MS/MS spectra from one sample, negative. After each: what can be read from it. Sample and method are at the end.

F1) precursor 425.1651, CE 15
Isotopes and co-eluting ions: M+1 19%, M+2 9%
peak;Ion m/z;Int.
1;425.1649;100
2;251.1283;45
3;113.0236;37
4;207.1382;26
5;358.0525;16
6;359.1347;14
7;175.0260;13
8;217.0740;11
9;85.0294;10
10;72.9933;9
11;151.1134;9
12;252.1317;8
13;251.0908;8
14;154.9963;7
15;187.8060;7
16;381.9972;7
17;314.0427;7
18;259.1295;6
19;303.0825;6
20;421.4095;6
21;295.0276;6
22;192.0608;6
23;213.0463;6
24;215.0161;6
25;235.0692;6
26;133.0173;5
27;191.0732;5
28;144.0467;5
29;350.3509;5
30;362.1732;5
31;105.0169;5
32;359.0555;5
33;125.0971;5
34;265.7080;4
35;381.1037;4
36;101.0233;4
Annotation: Tentative formulas, best first: C22H25N4O3S- 0.14. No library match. Observed at 2.6 min.

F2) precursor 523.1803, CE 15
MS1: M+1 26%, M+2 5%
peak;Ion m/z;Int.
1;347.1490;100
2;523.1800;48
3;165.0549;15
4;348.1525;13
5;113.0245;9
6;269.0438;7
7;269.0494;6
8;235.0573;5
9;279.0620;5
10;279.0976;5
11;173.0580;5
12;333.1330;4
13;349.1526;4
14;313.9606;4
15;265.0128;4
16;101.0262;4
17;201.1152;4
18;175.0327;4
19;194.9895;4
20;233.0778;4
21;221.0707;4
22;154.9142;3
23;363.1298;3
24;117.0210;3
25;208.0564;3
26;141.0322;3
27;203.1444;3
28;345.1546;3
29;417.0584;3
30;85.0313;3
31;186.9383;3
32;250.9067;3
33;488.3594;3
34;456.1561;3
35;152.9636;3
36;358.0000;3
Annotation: Losses from the precursor: C6H8O6 to 347.1490. No confident formula. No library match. Observed at 2.7 min.

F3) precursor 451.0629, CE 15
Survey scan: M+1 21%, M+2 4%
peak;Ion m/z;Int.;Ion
1;253.0499;100;
2;275.0314;34;C15H8NaO4-
3;451.0638;26;C21H16NaO10- (precursor)
4;254.0533;14;
5;252.0407;6;
6;276.0342;5;
7;252.0463;4;
8;255.0538;2;
Annotation: [M+Na-2H]- of C21H18O10; a weak lead is O=C(O)C1OC(Oc2cc(O)c3c(=O)cc(-c4ccccc4)oc3c2)C(O)C(O)C1O or something close to it. Another ion of the same compound would help confirm this. Observed at 2.8 min.

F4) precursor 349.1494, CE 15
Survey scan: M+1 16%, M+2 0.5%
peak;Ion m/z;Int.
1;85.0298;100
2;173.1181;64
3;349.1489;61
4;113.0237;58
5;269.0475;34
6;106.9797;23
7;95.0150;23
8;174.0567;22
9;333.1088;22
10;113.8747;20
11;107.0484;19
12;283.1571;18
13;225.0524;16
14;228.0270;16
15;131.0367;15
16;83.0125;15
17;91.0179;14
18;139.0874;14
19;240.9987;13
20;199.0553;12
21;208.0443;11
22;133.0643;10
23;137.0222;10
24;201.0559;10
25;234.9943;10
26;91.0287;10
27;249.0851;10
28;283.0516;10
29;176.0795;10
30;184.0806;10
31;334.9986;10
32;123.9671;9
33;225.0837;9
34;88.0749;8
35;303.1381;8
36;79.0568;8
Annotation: Ion formula probably C15H25O9-. Observed at 2.8 min.

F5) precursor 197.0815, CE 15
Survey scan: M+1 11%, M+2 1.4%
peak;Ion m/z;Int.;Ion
1;197.0810;100;C10H13O4- (precursor)
2;83.0510;62;C5H7O-
3;153.0880;33;
4;135.0436;29;
5;182.0600;29;
6;171.0459;23;
7;127.0410;22;C6H7O3- (C4H6O lost)
8;93.0716;21;C7H9-
9;153.0934;19;C9H13O2- (CO2 lost)
10;168.0473;17;
11;180.0753;14;
Annotation: Ion formula probably C10H13O4-. Observed at 2.8 min.
Candidates for C10H14O4 [M-H]-, with the chance of each: 2-(3-hydroxypropyl)-5-methyl-4-oxohexa-2,5-dienoic acid, C=C(C)C(=O)C=C(CCCO)C(=O)O 0.10; not listed 0.90

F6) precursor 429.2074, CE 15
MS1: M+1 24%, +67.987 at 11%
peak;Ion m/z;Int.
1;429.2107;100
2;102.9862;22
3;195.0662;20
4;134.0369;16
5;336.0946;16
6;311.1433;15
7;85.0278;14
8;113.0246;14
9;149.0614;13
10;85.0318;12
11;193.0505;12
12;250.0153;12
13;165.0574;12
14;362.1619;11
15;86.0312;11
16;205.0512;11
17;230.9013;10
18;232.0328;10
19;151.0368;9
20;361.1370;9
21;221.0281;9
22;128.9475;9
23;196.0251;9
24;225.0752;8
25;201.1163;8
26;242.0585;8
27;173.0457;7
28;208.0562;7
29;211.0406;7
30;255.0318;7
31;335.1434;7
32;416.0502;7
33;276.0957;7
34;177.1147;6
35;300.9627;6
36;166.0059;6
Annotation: Ion formula probably C21H31O9-. What was isolated is the M+2 isotope of that ion. Observed at 2.9 min.

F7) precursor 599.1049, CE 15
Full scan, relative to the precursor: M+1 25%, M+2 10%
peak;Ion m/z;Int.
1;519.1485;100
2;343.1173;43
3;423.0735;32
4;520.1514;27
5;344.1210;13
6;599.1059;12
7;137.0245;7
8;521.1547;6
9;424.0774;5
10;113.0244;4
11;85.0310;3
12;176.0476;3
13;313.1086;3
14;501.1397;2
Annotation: Losses from the precursor: SO3 to 519.1485, C6H8O6 to 423.0735. No confident formula. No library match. Observed at 3.0 min.

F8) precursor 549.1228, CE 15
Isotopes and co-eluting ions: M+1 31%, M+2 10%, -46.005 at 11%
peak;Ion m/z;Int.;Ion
1;135.0450;100;C8H7O2-
2;549.1223;57;C25H25O14- (precursor)
3;179.0347;56;C9H7O4-
4;175.0412;54;C10H7O3-
5;113.0245;37;C5H5O3-
6;369.0831;24;C16H17O10-
7;134.0369;22;
8;193.0520;21;C10H9O4-
9;197.0471;19;C9H9O5-
10;149.0586;17;
11;373.0919;15;C19H17O8-
12;161.0200;14;
13;132.0208;13;
14;193.0475;12;
15;481.1291;12;
16;175.0236;12;C6H7O6-
17;186.1163;12;
18;72.9930;12;C2HO3-
19;276.9837;11;C8H5O11-
20;178.0217;10;
21;271.8828;10;
22;501.9695;10;
23;343.0464;9;C17H11O8-
24;207.0676;9;C11H11O4-
25;85.0285;9;C4H5O2-
26;331.0515;9;C9H15O13-
27;198.0466;8;
28;181.0409;8;
29;203.0332;8;
30;251.0232;8;
31;160.0185;8;
32;340.0916;7;
33;371.0893;7;
34;444.1106;7;
35;103.0051;7;C3H3O4-
36;312.1593;7;
Annotation: Ion formula probably C25H25O14-. Observed at 3.1 min.

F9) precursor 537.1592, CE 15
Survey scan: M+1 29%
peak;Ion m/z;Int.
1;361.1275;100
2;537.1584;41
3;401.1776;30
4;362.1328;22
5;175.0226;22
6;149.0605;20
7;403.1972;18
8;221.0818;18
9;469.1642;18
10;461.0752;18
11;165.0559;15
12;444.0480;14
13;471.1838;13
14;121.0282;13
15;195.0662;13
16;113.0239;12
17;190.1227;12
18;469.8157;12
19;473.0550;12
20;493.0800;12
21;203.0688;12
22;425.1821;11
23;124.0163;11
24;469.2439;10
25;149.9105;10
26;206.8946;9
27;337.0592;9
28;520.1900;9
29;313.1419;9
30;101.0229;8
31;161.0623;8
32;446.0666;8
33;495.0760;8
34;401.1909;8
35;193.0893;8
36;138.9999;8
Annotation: Ion formula probably C25H29O13-. Observed at 3.2 min.

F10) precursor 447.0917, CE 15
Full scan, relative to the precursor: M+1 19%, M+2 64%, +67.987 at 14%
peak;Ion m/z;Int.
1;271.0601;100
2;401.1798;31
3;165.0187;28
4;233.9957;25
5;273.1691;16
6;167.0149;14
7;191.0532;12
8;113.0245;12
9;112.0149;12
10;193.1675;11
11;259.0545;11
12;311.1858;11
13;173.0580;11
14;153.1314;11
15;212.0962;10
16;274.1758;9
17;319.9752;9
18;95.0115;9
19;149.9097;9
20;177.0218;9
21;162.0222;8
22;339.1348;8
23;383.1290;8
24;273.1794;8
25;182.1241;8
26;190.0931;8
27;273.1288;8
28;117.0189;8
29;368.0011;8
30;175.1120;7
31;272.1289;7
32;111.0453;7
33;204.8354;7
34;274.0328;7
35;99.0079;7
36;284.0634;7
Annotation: Losses from the precursor: C6H8O6 to 271.0601. No confident formula. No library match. Observed at 3.3 min.

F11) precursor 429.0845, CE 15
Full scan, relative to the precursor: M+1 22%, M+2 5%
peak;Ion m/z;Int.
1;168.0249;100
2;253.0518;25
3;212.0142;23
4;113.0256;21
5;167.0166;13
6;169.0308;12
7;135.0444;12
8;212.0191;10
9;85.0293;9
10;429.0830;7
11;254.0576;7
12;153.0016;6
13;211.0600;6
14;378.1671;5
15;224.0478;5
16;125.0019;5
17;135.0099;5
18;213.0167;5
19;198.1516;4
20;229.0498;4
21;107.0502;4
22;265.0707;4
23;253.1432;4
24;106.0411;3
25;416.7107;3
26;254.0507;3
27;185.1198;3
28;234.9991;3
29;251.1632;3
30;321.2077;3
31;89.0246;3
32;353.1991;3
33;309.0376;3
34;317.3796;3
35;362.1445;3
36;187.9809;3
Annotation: Losses from the precursor: C6H8O6 to 253.0518. No confident formula. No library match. Observed at 3.3 min.

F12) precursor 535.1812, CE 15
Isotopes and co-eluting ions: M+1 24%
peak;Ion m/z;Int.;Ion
1;535.1811;100;C26H31O12- (precursor)
2;359.1490;84;C20H23O6-
3;360.1534;19;
4;344.1252;13;
5;345.1334;11;C19H21O6-
6;178.0638;11;
7;161.0611;11;C10H9O2-
8;113.0245;8;C5H5O3-
9;159.0452;8;C10H7O2-
10;160.0514;7;
11;85.0295;6;C4H5O2-
12;284.1054;4;
13;192.0792;4;
14;361.1584;3;
15;179.0674;2;
16;71.0148;2;
17;517.1695;2;
18;329.1390;2;
19;346.1396;2;
20;177.0560;2;
21;175.0779;2;
22;283.0967;2;
23;147.0443;2;
24;315.1248;2;
25;109.0297;2;
26;99.0078;2;
27;175.0279;2;
Annotation: Ion formula probably C26H31O12-. Observed at 3.4 min.

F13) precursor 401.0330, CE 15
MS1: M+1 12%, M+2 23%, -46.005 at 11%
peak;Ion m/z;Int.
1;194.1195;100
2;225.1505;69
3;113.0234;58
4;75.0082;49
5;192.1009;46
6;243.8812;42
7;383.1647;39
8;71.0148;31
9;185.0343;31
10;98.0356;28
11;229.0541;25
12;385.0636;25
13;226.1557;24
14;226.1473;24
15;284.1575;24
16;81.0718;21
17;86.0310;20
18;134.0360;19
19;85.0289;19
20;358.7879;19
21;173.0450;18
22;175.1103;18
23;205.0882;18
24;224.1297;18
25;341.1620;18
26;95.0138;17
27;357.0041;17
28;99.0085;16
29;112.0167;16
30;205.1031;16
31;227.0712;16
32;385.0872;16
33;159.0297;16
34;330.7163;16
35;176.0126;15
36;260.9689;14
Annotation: No confident formula. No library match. Observed at 3.5 min.

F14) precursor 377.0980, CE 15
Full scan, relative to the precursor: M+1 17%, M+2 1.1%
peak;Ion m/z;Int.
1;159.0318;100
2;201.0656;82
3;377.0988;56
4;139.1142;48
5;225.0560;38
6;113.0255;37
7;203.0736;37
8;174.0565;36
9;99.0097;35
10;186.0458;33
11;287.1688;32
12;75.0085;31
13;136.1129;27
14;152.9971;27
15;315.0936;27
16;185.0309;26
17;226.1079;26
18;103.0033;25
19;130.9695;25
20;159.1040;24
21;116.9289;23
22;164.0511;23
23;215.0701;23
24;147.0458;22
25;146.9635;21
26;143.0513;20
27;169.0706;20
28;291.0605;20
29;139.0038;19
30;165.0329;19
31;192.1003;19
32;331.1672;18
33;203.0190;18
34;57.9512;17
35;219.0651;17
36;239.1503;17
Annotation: Losses from the precursor: C6H8O6 to 201.0656. No confident formula. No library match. Observed at 3.6 min.

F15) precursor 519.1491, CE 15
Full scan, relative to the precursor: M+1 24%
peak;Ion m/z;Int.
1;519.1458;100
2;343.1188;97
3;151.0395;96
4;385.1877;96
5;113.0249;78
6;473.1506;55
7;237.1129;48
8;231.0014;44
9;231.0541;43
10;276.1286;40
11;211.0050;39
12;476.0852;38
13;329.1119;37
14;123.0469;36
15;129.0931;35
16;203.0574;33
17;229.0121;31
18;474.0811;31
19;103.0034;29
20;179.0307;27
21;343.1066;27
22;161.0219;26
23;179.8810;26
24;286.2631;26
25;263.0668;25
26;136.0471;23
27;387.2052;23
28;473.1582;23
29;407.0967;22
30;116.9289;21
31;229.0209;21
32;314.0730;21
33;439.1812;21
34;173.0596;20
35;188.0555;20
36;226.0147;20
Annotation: Losses from the precursor: HPO3 to 439.1812, C6H8O6 to 343.1188. No confident formula. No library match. Observed at 3.6 min.

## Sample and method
MS platform: Waters SYNAPT G2-S
